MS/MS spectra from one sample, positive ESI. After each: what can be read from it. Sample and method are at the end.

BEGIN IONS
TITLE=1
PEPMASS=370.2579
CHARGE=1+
209.117 667 C12H17O3+
220.079 118
237.112 999
269.138 428 C14H21O5+
293.174 274 C17H25O4+ loss of C3H11NO
325.200 579 C18H29O5+ loss of C2H7N
END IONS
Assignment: Ion formula C20H36NO5+; adduct and structure open. A better scan would help confirm this. Observed at 4.9 min.
Candidates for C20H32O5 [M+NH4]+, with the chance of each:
  PGI2, CCCCCC(O)C=CC1C(O)CC2OC(=CCCCC(=O)O)CC21: 0.14
  Prostaglandin E2, CCCCCC(O)C=CC1C(O)CC(=O)C1CC=CCCCC(=O)O: 0.09
  CC(C)(C)OC(=O)OC12CC3CC(C1)CC(C(=O)OC(C)(C)C)(C3)C2: 0.03
  other: 0.74

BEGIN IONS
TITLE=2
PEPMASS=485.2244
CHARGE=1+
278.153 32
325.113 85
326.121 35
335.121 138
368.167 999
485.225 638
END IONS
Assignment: Candidate ion formulas, none certain: C30H33N2O2S+ 0.64; C24H34N2NaO7+ 0.20. The first would be C30H32N2O2S as [M+H]+. If C30H33N2O2S+: peaks explained: 368.167 C22H26NO2S+, 335.121 C20H19N2OS+. Observed at 5.1 min.

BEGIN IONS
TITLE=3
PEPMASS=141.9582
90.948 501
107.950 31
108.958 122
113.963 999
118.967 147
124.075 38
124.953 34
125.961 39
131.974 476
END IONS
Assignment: Reads as inorganic or metal-containing ion. Observed at 5.1 min.

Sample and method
Source: Homo sapiens
MS platform: Q Exactive
Preparation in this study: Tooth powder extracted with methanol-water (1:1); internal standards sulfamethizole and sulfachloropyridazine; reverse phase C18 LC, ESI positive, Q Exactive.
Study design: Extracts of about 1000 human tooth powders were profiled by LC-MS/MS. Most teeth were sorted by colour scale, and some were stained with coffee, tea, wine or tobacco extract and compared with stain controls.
Clinical group: no disease reported
Extract: methanol-water (1:1)
Material: tooth powder
Method: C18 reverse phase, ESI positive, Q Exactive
Project: phase2 1000 teeth
